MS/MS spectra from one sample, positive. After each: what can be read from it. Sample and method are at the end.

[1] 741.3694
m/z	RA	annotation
109.098	5.5
133.102	13.4
135.117	10.5
145.100	9.1	C11H13+
147.118	10.6
161.131	12.9	C12H17+
199.147	9.9	C15H19+
201.161	5.9
215.179	17.2	C16H23+
255.211	100.0	C19H27+
256.213	16.9
273.221	61.2	C19H29O+
274.225	15.3
353.176	27.7	C19H29O4S+
354.184	9.7
371.190	14.1
372.195	9.3
644.410	5.6
Annotation: Likely formula C19H30O5S ([2M+H]+, ion C38H61O10S2+). This ion alone may not settle the call. Confidence 0.87. Elutes at 4.7 min.

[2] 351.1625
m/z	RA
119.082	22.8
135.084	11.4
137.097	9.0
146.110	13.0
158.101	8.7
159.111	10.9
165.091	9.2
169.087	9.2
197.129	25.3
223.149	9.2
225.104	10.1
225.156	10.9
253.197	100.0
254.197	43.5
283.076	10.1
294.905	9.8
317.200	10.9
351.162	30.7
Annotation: Ion formula probably C19H27O4S+. Elutes at 4.4 min.

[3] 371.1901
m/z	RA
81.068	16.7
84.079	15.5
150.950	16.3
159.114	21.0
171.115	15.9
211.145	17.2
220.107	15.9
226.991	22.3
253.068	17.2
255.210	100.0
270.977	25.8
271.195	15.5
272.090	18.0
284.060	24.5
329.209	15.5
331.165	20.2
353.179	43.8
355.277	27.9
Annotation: Neutral losses: H2O to 353.179. Elutes at 4.5 min.

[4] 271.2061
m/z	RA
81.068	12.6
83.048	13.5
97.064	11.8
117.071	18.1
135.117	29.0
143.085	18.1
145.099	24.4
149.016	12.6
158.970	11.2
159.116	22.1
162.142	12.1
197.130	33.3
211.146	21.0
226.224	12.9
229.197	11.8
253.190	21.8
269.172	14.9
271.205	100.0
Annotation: Ion formula probably C19H27O+. Elutes at 4.4 min.

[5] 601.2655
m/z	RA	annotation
211.122	5.4	C14H15N2+
212.129	10.1	C14H16N2+•
224.096	6.1
239.116	5.0	C15H15N2O+
240.129	6.3
243.114	5.5
257.129	5.2	C15H17N2O2+
271.144	10.2	C16H19N2O2+
283.102	5.1	C11H15N4O5+
284.117	4.6	C19H14N3+
285.123	21.3	C16H17N2O3+
297.129	7.8
299.138	100.0	C17H19N2O3+
300.142	22.5
301.145	8.4
303.133	16.2	C16H19N2O4+
583.259	4.7
601.264	24.4	C33H37N4O7+ precursor
Annotation: Likely formula C33H36N4O7 ([M+H]+, ion C33H37N4O7+). Likely class: Tetrapyrroles and derivatives. Confidence 0.86. Elutes at 4.4 min.
Chance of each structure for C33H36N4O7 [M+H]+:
0.11 C=CC1=C(C)C(=Cc2[nH]c(Cc3[nH]c(C=C4NC(=O)C(C)=C4C=C)c(C)c3CCC(=O)O)c(CCC(=O)O)c2C)N(O)C1=O
0.05 C=CC1=C(C)C(=Cc2[nH]c(Cc3[nH]c(C=C4NC(=O)C(C)=C4C4CO4)c(C)c3CCC(=O)O)c(CCC(=O)O)c2C)NC1=O (in silico)
0.05 C=CC1=C(C)C(=Cc2[nH]c(Cc3[nH]c(C4OC45NC(=O)C(C)=C5C=C)c(C)c3CCC(=O)O)c(CCC(=O)O)c2C)NC1=O
0.79 other

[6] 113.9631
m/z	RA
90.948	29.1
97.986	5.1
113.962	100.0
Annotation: Probably not a sample metabolite as such: iron adduct ion, FeC2H4NO+. A better scan would help confirm this. Confidence 0.94. Elutes at 4.6 min.

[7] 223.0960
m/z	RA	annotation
121.029	3.2
135.041	2.5
135.082	2.8
139.038	8.3	C7H7O3+ loss of C5H8O
140.040	4.7
153.056	4.8
163.076	10.8	C10H11O2+ loss of C2H4O2
164.077	2.6
181.086	100.0	C10H13O3+ loss of C2H2O
182.091	20.5
Annotation: Composition C12H15O4+; not identified further. A better scan would help confirm this. Confidence 0.98. Elutes at 4.5 min.
Chance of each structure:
0.30 CMPF, CCCc1oc(CCC(=O)O)c(C(=O)O)c1C as [M+H-H2O]+
0.09 CC(=O)OC1=C(C)C(=O)C=C(C(C)C)C1=O as [M+H]+
0.61 other

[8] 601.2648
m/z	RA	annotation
104.105	31.3
184.073	15.7
199.092	11.1	C5H15N2O6+
237.106	10.8	C8H17N2O6+
257.124	13.5	C10H17N4O4+
275.133	11.1	C10H19N4O5+
299.139	100.0	C17H19N2O3+
306.168	12.7	C17H24NO4+
323.143	10.0	C24H19O+
347.156	14.1	C13H23N4O7+
421.735	10.0
450.239	10.8
470.123	10.0	C27H20NO7+
522.181	14.3
546.346	10.5
582.311	17.6
582.892	14.9
599.242	13.5
Annotation: Ion formula probably C33H37N4O7+. A better scan would help confirm this. Confidence 0.70. Elutes at 4.6 min.

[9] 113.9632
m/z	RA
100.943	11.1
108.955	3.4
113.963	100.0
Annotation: Probably not a sample metabolite as such: iron adduct ion, FeC2H4NO+. A better scan would help confirm this. Confidence 0.94. Elutes at 4.5 min.

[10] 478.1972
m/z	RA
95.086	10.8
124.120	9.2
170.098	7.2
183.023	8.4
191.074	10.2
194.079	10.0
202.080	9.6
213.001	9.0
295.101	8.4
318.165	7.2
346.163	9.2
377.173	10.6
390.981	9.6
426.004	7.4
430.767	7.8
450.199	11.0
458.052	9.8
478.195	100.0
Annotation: Ion formula probably C26H28N3O6+. Elutes at 4.6 min.

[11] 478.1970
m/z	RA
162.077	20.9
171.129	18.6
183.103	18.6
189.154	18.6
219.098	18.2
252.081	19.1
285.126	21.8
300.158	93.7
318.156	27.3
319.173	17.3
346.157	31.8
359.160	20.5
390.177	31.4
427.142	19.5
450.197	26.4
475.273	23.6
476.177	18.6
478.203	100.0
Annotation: Low-mass fragments fit 162.077 C7H8N5+. Elutes at 4.5 min.

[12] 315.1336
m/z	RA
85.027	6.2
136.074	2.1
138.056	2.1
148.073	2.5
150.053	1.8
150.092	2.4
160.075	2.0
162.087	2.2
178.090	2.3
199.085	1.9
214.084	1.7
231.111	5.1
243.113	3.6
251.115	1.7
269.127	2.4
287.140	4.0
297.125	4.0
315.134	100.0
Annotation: Likely formula C17H18N2O4 ([M+H]+, ion C17H19N2O4+). Elutes at 4.6 min.

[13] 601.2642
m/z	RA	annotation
184.071	7.6	C7H10N3O3+
211.120	7.0
226.103	4.5	C6H16N3O6+
229.135	4.9
232.996	4.5
243.111	9.0	C14H15N2O2+
255.118	7.5	C8H19N2O7+
285.123	6.9	C16H17N2O3+
299.139	100.0	C17H19N2O3+
300.142	20.3
301.116	7.9	C16H17N2O4+
301.153	9.0	C17H21N2O3+
302.162	4.3
303.133	30.7	C16H19N2O4+
564.319	6.6
584.520	4.8
599.250	4.8
601.256	6.5
Annotation: Ion formula probably C33H37N4O7+. Confidence 0.75. Elutes at 4.6 min.

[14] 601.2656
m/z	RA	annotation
128.986	3.6
225.105	4.6
226.108	4.3	C11H16NO4+
227.115	5.4
238.119	5.3
271.144	13.9	C16H19N2O2+
282.106	3.4
285.122	11.8	C16H17N2O3+
299.140	100.0	C20H17N3+•
300.139	11.0
301.118	3.8
301.156	3.9
303.132	14.6	C16H19N2O4+
491.149	3.5
581.236	4.8
583.259	5.3
599.239	6.5
601.268	17.7	C33H37N4O7+ precursor
Annotation: Ion formula probably C33H37N4O7+. Likely class: Tetrapyrroles and derivatives. Confidence 0.77. Elutes at 4.4 min.
Chance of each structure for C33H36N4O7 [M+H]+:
0.09 C=CC1=C(C)C(=Cc2[nH]c(Cc3[nH]c(C=C4NC(=O)C(C)=C4C=C)c(C)c3CCC(=O)O)c(CCC(=O)O)c2C)[NH+]([O-])C1=O
0.04 C=CC1=C(C)C(=Cc2[nH]c(CC3=C(CCC(=O)O)C4(C)OC5(C=C4N3)NC(=O)C(C)=C5C=C)c(CCC(=O)O)c2C)NC1=O
0.03 C=CC1=C(C)C(=Cc2[nH]c(Cc3[nH]c(C=C4NC(=O)C(C)=C4C=C)c(C)c3CCC(=O)O)c(CCC(=O)O)c2C)N(O)C1=O
0.84 other

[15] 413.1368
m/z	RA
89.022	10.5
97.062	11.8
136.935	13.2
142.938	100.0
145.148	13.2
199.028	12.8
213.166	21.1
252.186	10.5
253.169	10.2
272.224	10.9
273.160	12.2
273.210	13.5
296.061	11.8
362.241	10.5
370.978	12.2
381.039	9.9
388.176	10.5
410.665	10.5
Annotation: Low-mass fragments fit 89.022 C3H5O3+. Elutes at 4.4 min.

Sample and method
Organism: Homo sapiens
MS platform: maXis 4G
Preparation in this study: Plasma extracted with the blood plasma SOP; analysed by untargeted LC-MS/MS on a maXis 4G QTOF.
Material: blood plasma
Clinical group: liver cirrhosis
Study: Nobel twin study blood plasma
Keywords: blood, serum, twins, NAFLD, Cirrhosis
MassIVE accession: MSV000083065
